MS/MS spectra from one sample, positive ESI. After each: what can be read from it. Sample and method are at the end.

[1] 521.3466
[59.0496] 43 (C3H7O+)
[71.0496] 64 (C4H7O+)
[81.0701] 41 (C6H9+)
[93.0701] 46 (C7H9+)
[95.0492] 42 (C6H7O+)
[97.0649] 53 (C6H9O+)
[105.0337] 65 (C7H5O+)
[107.0856] 61 (C8H11+)
[109.0650] 41 (C7H9O+)
[109.1012] 67 (C8H13+)
[119.0854] 40 (C9H11+)
[123.0805] 41 (C8H11O+)
[125.0960] 100 (C8H13O+)
[127.1118] 71 (C8H15O+)
[133.1010] 41 (C10H13+)
[137.0964] 59 (C9H13O+)
[143.1068] 52 (C8H15O2+)
[147.1172] 49 (C11H15+)
[155.1070] 58 (C9H15O2+)
[161.0963] 40 (C11H13O+)
[163.1117] 78 (C11H15O+)
[243.0612] 79
Interpretation: Ion formula probably C30H49O7+. Another ion of the same compound would help confirm this. Retention time: 3.8 min.

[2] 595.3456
[83.0494] 12 (C5H7O+)
[123.0422] 10 (C5H8NaO2+)
[125.0961] 11 (C8H13O+)
[151.0742] 11
[165.0895] 13 (C8H14NaO2+)
[167.0706] 19 (C9H11O3+)
[193.1204] 17 (C10H18NaO2+)
[209.1155] 11 (C10H18NaO3+)
[265.1410] 9 (C13H22NaO4+)
[309.1682] 9 (C15H26NaO5+)
[335.1824] 19 (C17H28NaO5+)
[353.1946] 9 (C17H30NaO6+)
[363.1776] 10 (C18H28NaO6+)
[379.2093] 72 (C19H32NaO6+)
[393.2234] 16
[421.2191] 17 (C21H34NaO7+)
[435.2338] 12
[437.2507] 30 (C22H38NaO7+)
[453.2464] 23 (C22H38NaO8+)
[479.2614] 54 (C24H40NaO8+)
[537.3058] 17
[595.3453] 100 (precursor)
Interpretation: C30H52NaO10+; most likely C30H52O10 as [M+Na]+. No structure assigned. Retention time: 3.9 min.

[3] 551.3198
[59.0497] 19 (C3H7O+)
[81.0702] 14 (C6H9+)
[83.0493] 16 (C5H7O+)
[95.0491] 14 (C6H7O+)
[107.0854] 17 (C8H11+)
[109.0648] 17 (C7H9O+)
[123.0422] 14 (C5H8NaO2+)
[125.0958] 24 (C8H13O+)
[165.0890] 14 (C8H14NaO2+)
[191.1051] 17 (C10H16NaO2+)
[225.1101] 18 (C10H18NaO4+)
[251.1262] 17 (C12H20NaO4+)
[291.1566] 18 (C15H24NaO4+)
[309.1669] 21 (C15H26NaO5+)
[335.1460] 16 (C16H24NaO6+)
[335.1835] 41 (C17H28NaO5+)
[349.1990] 16 (C18H30NaO5+)
[393.2258] 16 (C20H34NaO6+)
[409.2208] 21 (C20H34NaO7+)
[435.2357] 31 (C22H36NaO7+)
[493.2768] 16 (C25H42NaO8+ (loss of C3H6O))
[551.3171] 100 (precursor)
Interpretation: Ion formula probably C28H48NaO9+. Retention time: 3.9 min.

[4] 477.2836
[71.0495] 7 (C4H7O+)
[81.0702] 7 (C6H9+)
[93.0699] 6 (C7H9+)
[95.0492] 7 (C6H7O+)
[95.0856] 6 (C7H11+)
[99.0442] 11 (C5H7O2+)
[107.0855] 10 (C8H11+)
[109.0646] 8 (C7H9O+)
[109.1013] 6 (C8H13+)
[119.0854] 6 (C9H11+)
[121.1015] 6 (C9H13+)
[123.0804] 8 (C8H11O+)
[125.0964] 18 (C8H13O+)
[127.1120] 8 (C8H15O+)
[153.0913] 6 (C9H13O2+)
[155.1072] 6 (C9H15O2+)
[163.1123] 9 (C11H15O+)
[165.0913] 7 (C10H13O2+)
[233.0761] 10
[383.1647] 10
[459.2725] 11
[477.2866] 100 (precursor)
Interpretation: Ion formula probably C27H41O7+. This scan alone may not settle the call. Retention time: 4.0 min.

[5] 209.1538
[71.0495] 53 (C4H7O+)
[93.0699] 41 (C7H9+)
[95.0856] 38 (C7H11+)
[99.0442] 42 (C5H7O2+)
[99.0805] 29 (C6H11O+)
[106.0414] 29 (C7H6O+•)
[107.0855] 51 (C8H11+)
[109.0648] 33 (C7H9O+)
[121.0649] 55 (C8H9O+ (loss of C5H12O))
[121.1013] 42 (C9H13+ (loss of C4H8O2))
[123.0805] 89 (C8H11O+ (loss of C5H10O))
[125.0598] 41 (C7H9O2+ (loss of C6H12))
[133.1012] 47 (C10H13+ (loss of C3H8O2))
[149.0599] 67
[149.0962] 41 (C10H13O+ (loss of C3H8O))
[151.1119] 100 (C10H15O+ (loss of C3H6O))
[153.0695] 50
[153.0908] 29 (C9H13O2+ (loss of C4H8))
[173.1328] 29 (C13H17+ (loss of 2 H2O))
[177.0547] 40
[191.1431] 36 (C13H19O+ (loss of H2O))
[209.1531] 91 (precursor)
Interpretation: C13H21O2+; most likely C13H20O2 as [M+H]+. No structure assigned. Retention time: 4.0 min.

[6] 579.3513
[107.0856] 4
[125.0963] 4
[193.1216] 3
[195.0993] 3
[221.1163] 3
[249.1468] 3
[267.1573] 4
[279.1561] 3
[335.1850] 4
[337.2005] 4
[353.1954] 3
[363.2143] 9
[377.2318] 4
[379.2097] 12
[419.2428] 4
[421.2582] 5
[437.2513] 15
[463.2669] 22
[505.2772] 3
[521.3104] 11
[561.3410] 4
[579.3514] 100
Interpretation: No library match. No formula scored well. Neutral losses: H2O to 561.3410. Small ions: 125.0963 C8H13O+, 107.0856 C8H11+. Retention time: 4.0 min.

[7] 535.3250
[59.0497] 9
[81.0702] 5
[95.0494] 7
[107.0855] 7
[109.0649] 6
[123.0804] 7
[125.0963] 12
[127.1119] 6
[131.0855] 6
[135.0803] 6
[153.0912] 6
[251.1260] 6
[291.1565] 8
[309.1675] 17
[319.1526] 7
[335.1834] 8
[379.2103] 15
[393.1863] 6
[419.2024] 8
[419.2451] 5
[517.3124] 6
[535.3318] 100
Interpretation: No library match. Tentative formulas, best first: C28H48NaO8+, score 0.55. The first would be C28H48O8 as [M+Na]+. Under C28H48NaO8+: assigned ions: 517.3124 C28H46NaO7+, 379.2103 C19H32NaO6+, 335.1834 C17H28NaO5+, 319.1526 C16H24NaO5+, 309.1675 C15H26NaO5+, 291.1565 C15H24NaO4+, 251.1260 C12H20NaO4+, 153.0912 C9H13O2+, 135.0803 C9H11O+, 131.0855 C10H11+, 127.1119 C8H15O+, 125.0963 C8H13O+, 123.0804 C8H11O+, 109.0649 C7H9O+, 107.0855 C8H11+, 95.0494 C6H7O+, 81.0702 C6H9+, 59.0497 C3H7O+. Retention time: 4.0 min.

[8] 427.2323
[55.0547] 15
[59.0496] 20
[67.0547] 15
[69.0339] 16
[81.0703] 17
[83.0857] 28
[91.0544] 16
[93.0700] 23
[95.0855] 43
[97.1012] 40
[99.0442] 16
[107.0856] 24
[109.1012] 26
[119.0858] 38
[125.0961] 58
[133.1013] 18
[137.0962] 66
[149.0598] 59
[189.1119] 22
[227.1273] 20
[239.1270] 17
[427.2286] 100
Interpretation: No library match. Tentative formulas, best first: C22H35O8+, score 0.88. Under C22H35O8+: fragment formulas: 227.1273 C12H19O4+, 189.1119 C9H17O4+, 149.0598 C9H9O2+, 137.0962 C9H13O+, 133.1013 C10H13+, 125.0961 C8H13O+, 119.0858 C9H11+, 109.1012 C8H13+, 107.0856 C8H11+, 99.0442 C5H7O2+, 97.1012 C7H13+, 95.0855 C7H11+, 93.0700 C7H9+, 91.0544 C7H7+, 83.0857 C6H11+, 81.0703 C6H9+, 69.0339 C4H5O+, 67.0547 C5H7+, 59.0496 C3H7O+, 55.0547 C4H7+. Retention time: 4.1 min.

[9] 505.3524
[71.0495] 59 (C4H7O+)
[81.0701] 43 (C6H9+)
[93.0700] 54 (C7H9+)
[95.0490] 43 (C6H7O+)
[95.0855] 46 (C7H11+)
[105.0700] 41 (C8H9+)
[107.0855] 91 (C8H11+)
[109.0654] 45 (C7H9O+)
[109.1010] 73 (C8H13+)
[119.0856] 42 (C9H11+)
[121.1013] 51 (C9H13+)
[125.0963] 100 (C8H13O+)
[127.1117] 99 (C8H15O+)
[133.1014] 55 (C10H13+)
[137.0961] 42 (C9H13O+)
[145.1011] 40 (C11H13+)
[147.1167] 38 (C11H15+)
[149.0961] 47 (C10H13O+)
[155.1068] 48 (C9H15O2+)
[159.1171] 40 (C12H15+)
[163.1122] 51 (C11H15O+)
[165.1276] 41 (C11H17O+)
Interpretation: Composition C30H49O6+; not identified further. This scan alone may not settle the call. Retention time: 4.3 min.

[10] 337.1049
[69.0704] 4 (C5H9+)
[71.0496] 3 (C4H7O+)
[81.0701] 5 (C6H9+)
[93.0699] 5 (C7H9+)
[95.0492] 4 (C6H7O+)
[95.0856] 8 (C7H11+)
[99.0806] 4 (C6H11O+)
[105.0700] 3 (C8H9+)
[107.0858] 6 (C8H11+)
[109.1013] 6 (C8H13+)
[119.0855] 3 (C9H11+)
[121.1011] 5 (C9H13+)
[123.0808] 3 (C8H11O+)
[125.0963] 7 (C8H13O+)
[133.1014] 4 (C10H13+)
[149.0963] 3 (C10H13O+)
[151.1118] 4 (C10H15O+)
[167.1070] 5 (C10H15O2+)
[179.1060] 3 (C11H15O2+)
[319.1905] 3
[319.2251] 7
[337.1051] 100 (precursor)
Interpretation: Ion formula probably C18H18NaO5+. Retention time: 4.4 min.

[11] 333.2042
[71.0859] 3 (C5H11+)
[81.0701] 4 (C6H9+)
[93.0700] 14 (C7H9+)
[95.0491] 3 (C6H7O+)
[95.0857] 6 (C7H11+)
[99.0805] 3 (C6H11O+)
[105.0699] 3 (C8H9+)
[107.0856] 5 (C8H11+)
[109.0649] 3 (C7H9O+)
[109.1011] 4 (C8H13+)
[111.0803] 6 (C7H11O+)
[119.0860] 3 (C9H11+)
[121.1015] 3 (C9H13+)
[123.0807] 4 (C8H11O+)
[127.1116] 3 (C8H15O+)
[133.1013] 3 (C10H13+)
[147.1174] 3 (C11H15+)
[163.1121] 6 (C11H15O+)
[205.0838] 3 (C10H14NaO3+)
[223.0941] 6 (C10H16NaO4+)
[315.1935] 4 (C18H28NaO3+ (loss of H2O))
[333.2042] 100 (precursor)
Interpretation: Ion formula probably C18H30NaO4+. Retention time: 4.5 min.

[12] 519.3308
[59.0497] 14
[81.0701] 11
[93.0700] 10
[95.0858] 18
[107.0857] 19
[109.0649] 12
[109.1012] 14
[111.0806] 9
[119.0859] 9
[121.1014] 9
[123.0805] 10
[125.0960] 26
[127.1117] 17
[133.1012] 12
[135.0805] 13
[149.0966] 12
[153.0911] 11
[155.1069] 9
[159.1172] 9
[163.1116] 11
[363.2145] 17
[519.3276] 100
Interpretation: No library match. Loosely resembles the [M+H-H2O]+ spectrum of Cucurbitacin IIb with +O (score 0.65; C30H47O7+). Tentative formulas, best first: C30H47O7+, score 0.89. The first would be C30H46O7 as [M+H]+. Under C30H47O7+: peaks explained: 163.1116 C11H15O+, 159.1172 C12H15+, 155.1069 C9H15O2+, 153.0911 C9H13O2+, 149.0966 C10H13O+, 135.0805 C9H11O+, 133.1012 C10H13+, 127.1117 C8H15O+, 125.0960 C8H13O+, 123.0805 C8H11O+, 121.1014 C9H13+, 119.0859 C9H11+, 111.0806 C7H11O+, 109.1012 C8H13+, 109.0649 C7H9O+, 107.0857 C8H11+, 95.0858 C7H11+, 93.0700 C7H9+, 81.0701 C6H9+, 59.0497 C3H7O+. Retention time: 4.5 min.

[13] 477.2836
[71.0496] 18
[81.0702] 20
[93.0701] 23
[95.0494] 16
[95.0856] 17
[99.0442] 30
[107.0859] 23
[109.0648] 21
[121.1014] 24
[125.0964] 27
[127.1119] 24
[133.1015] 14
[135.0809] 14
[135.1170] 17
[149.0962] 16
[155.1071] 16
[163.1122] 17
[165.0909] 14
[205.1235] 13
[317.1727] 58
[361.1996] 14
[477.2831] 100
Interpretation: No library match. Tentative formulas, best first: C25H42NaO7+, score 0.09. Small ions: 163.1122 C11H15O+, 155.1071 C9H15O2+, 149.0962 C10H13O+, 135.1170 C10H15+, 135.0809 C9H11O+, 133.1015 C10H13+, 127.1119 C8H15O+, 125.0964 C8H13O+, 121.1014 C9H13+, 109.0648 C7H9O+, 107.0859 C8H11+, 99.0442 C5H7O2+, 95.0856 C7H11+, 95.0494 C6H7O+, 93.0701 C7H9+, 81.0702 C6H9+, 71.0496 C4H7O+. Retention time: 4.5 min.

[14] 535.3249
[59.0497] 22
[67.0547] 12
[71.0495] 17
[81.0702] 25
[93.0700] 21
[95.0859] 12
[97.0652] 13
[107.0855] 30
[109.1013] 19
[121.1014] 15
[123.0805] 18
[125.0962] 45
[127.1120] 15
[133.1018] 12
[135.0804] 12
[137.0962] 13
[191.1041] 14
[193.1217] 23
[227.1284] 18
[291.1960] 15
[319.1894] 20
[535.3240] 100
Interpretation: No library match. Tentative formulas, best first: C28H48NaO8+, score 0.20. Small ions: 137.0962 C9H13O+, 135.0804 C9H11O+, 133.1018 C10H13+, 127.1120 C8H15O+, 125.0962 C8H13O+, 123.0805 C8H11O+, 121.1014 C9H13+, 109.1013 C8H13+, 107.0855 C8H11+, 97.0652 C6H9O+, 95.0859 C7H11+, 93.0700 C7H9+, 81.0702 C6H9+, 71.0495 C4H7O+, 67.0547 C5H7+, 59.0497 C3H7O+. Retention time: 4.6 min.

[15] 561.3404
[71.0496] 5 (C4H7O+)
[81.0701] 5 (C6H9+)
[93.0698] 4 (C7H9+)
[95.0857] 7 (C7H11+)
[97.1012] 5 (C7H13+)
[107.0857] 9 (C8H11+)
[109.1014] 5 (C8H13+)
[111.0800] 6 (C7H11O+)
[119.0859] 5 (C9H11+)
[121.1013] 5 (C9H13+)
[125.0963] 11 (C8H13O+)
[227.1287] 5 (C12H19O4+)
[319.1874] 6 (C17H28NaO4+)
[335.1841] 5 (C17H28NaO5+)
[345.2038] 12 (C19H30NaO4+)
[361.1988] 10 (C19H30NaO5+)
[403.2495] 5 (C24H35O5+)
[419.2422] 16
[445.2576] 18 (C24H38NaO6+)
[463.2685] 8
[503.2975] 12 (C27H44NaO7+ (loss of C3H6O))
[561.3401] 100 (precursor)
Interpretation: C30H50NaO8+; most likely C30H50O8 as [M+Na]+. No structure assigned. Retention time: 5.0 min.

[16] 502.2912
[55.0549] 4 (C4H7+)
[57.0705] 6 (C4H9+)
[67.0547] 5 (C5H7+)
[69.0703] 12 (C5H9+)
[71.0861] 6 (C5H11+)
[81.0700] 12 (C6H9+)
[83.0858] 13 (C6H11+)
[93.0701] 6 (C7H9+)
[95.0856] 11 (C7H11+)
[97.1013] 10 (C7H13+)
[107.0856] 4 (C8H11+)
[109.1013] 7 (C8H13+)
[120.9663] 100
[121.1013] 7 (C9H13+)
[135.1170] 8 (C10H15+)
[145.9978] 7 (C2H6NNaO3P+)
[164.0086] 75 (C2H8NNaO4P+)
[195.0025] 8 (C3H9NaO6P+)
[339.2901] 88 (C21H39O3+)
[361.2738] 12
[459.2492] 60 (C21H41NaO7P+ (loss of C2H5N))
[502.2870] 24 (precursor)
Interpretation: Composition C23H46NNaO7P+; not identified further. Retention time: 5.3 min.

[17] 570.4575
[57.0704] 45 (C4H9+)
[69.0703] 4 (C5H9+)
[71.0859] 44 (C5H11+)
[73.0651] 5 (C4H9O+)
[85.1014] 33 (C6H13+)
[87.0442] 5 (C4H7O2+)
[89.0599] 100 (C4H9O2+)
[99.1169] 6 (C7H15+)
[111.1170] 4
[113.1325] 4 (C8H17+)
[117.0910] 5 (C6H13O2+)
[133.0860] 59 (C6H13O3+)
[177.1123] 20 (C8H17O4+)
[221.1388] 4
[371.2282] 6 (C16H35O9+)
[553.4312] 6 (C29H61O9+ (loss of NH3))
Interpretation: [M+NH4]+ of C29H60O9; a weak lead is CCCCCCCCCCCCCOCCOCCOCCOCCOCCOCCOCCOCCO or something close to it. Likely class: Organooxygen compounds. Retention time: 5.8 min.
Ranked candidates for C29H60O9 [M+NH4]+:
CCCCCCCCCCCCCOCCOCCOCCOCCOCCOCCOCCOCCO (41%)
CC(C)CCCCCCCCCCOCCOCCOCCOCCOCCOCCOCCOCCO (10%)
something else (49%)

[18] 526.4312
[57.0704] 48 (C4H9+)
[69.0703] 5 (C5H9+)
[71.0859] 48 (C5H11+)
[73.0651] 4 (C4H9O+)
[83.0858] 3
[85.1014] 33 (C6H13+)
[87.0442] 3
[89.0598] 100
[97.1013] 3
[99.1170] 6 (C7H15+)
[111.1169] 5 (C8H15+)
[113.1325] 4
[117.0910] 4 (C6H13O2+)
[133.0860] 67
[177.1123] 21
[221.1383] 4
[327.2016] 12 (C14H31O8+)
[509.4052] 12 (C27H57O8+ (loss of NH3))
Interpretation: [M+NH4]+ of C27H56O8; a weak lead is CCCCCCCCCCCCCOCCOCCOCCOCCOCCOCCOCCO or something close to it. Retention time: 5.8 min.
Ranked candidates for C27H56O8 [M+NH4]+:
CCCCCCCCCCCCCOCCOCCOCCOCCOCCOCCOCCO (69%)
CC(C)CCCCCCCCCCOCCOCCOCCOCCOCCOCCOCCO (4%)
something else (27%)

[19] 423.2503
[152.9948] 21 (C3H6O5P+)
[162.9792] 22 (C4H4O5P+)
[180.9897] 100 (C4H6O6P+)
[199.0003] 5 (C4H8O7P+)
[237.0524] 13 (C8H14O6P+)
[293.1151] 3
[311.1255] 4
Interpretation: Tentatively dibutyl 2-dibutoxyphosphorylbutanedioate, CCCCOC(=O)CC(C(=O)OCCCC)P(=O)(OCCCC)OCCCC (C20H39O7P, [M+H]+). Likely class: Organic phosphonic acids and derivatives. Retention time: 5.9 min.
Ranked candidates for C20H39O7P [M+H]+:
dibutyl 2-dibutoxyphosphorylbutanedioate, CCCCOC(=O)CC(C(=O)OCCCC)P(=O)(OCCCC)OCCCC (63%)
something else (37%)

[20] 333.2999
[57.0704] 44 (C4H9+)
[69.0704] 6 (C5H9+)
[71.0859] 42 (C5H11+)
[81.0699] 5 (C6H9+)
[85.1013] 26 (C6H13+)
[89.0598] 100
[93.0699] 4 (C7H9+)
[95.0859] 5 (C7H11+)
[97.1014] 4
[105.0337] 4
[107.0700] 7 (C4H11O3+)
[107.0858] 3
[109.1012] 4
[119.0862] 5 (C9H11+)
[133.0859] 17
[133.1020] 3
[151.0965] 35 (C6H15O4+)
[207.1019] 5
[235.1701] 6
Interpretation: [M+H]+ of C19H40O4; a weak lead is 2-[2-(2-tridecoxyethoxy)ethoxy]ethanol, CCCCCCCCCCCCCOCCOCCOCCO or something close to it. Likely class: Organooxygen compounds. Retention time: 6.1 min.
Ranked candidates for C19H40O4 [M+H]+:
2-[2-(2-tridecoxyethoxy)ethoxy]ethanol, CCCCCCCCCCCCCOCCOCCOCCO (63%)
2-[2-[2-(11-methyldodecoxy)ethoxy]ethoxy]ethanol, CC(C)CCCCCCCCCCOCCOCCOCCO (4%)
something else (33%)

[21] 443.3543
[57.0705] 54 (C4H9+)
[69.0702] 75 (C5H9+)
[71.0860] 48 (C5H11+)
[81.0701] 80 (C6H9+)
[83.0857] 54 (C6H11+)
[85.1013] 35 (C6H13+)
[93.0702] 35 (C7H9+)
[95.0856] 90 (C7H11+)
[97.1015] 44 (C7H13+)
[107.0857] 58 (C8H11+)
[109.1014] 90 (C8H13+)
[111.1171] 31 (C8H15+)
[121.1012] 75 (C9H13+)
[123.1170] 36 (C9H15+)
[133.1013] 50 (C10H13+)
[135.1168] 48 (C10H15+)
[145.1010] 30 (C11H13+)
[147.1169] 40 (C11H15+)
[149.1327] 43 (C11H17+)
[161.1325] 38 (C12H17+)
[189.0909] 53 (C12H13O2+)
[425.3418] 100 (C29H45O2+ (loss of H2O))
Interpretation: C29H47O3+; most likely C29H46O3 as [M+H]+. No structure assigned. Retention time: 6.5 min.

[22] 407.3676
[59.0496] 15
[69.0704] 20 (C5H9+)
[81.0701] 22 (C6H9+)
[83.0858] 12 (C6H11+)
[95.0857] 34 (C7H11+)
[98.9843] 39
[107.0856] 22 (C8H11+)
[109.1013] 39 (C8H13+)
[121.1012] 23 (C9H13+)
[123.1169] 18 (C9H15+)
[135.1170] 17 (C10H15+)
[147.1173] 13 (C11H15+)
[149.1327] 18 (C11H17+)
[161.1332] 17 (C12H17+)
[163.1473] 14
[173.1326] 15 (C13H17+)
[175.1479] 18 (C13H19+)
[187.1481] 20 (C14H19+)
[189.1643] 18 (C14H21+)
[201.1640] 15 (C15H21+)
[203.1803] 12 (C15H23+)
[407.3690] 100 (precursor)
Interpretation: Composition C30H47+; not identified further. Retention time: 7.0 min.

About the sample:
Organism or sample type: Homo sapiens
Mass spectrometer: Q Exactive
Time: day 32
Treatment: bacteriophage therapy with antibiotics
Method: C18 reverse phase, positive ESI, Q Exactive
Material: saliva swab
Clinical group: Staphylococcus aureus device infection
Extract: methanol-water (4:1)
Data set: Bacteriophage
MassIVE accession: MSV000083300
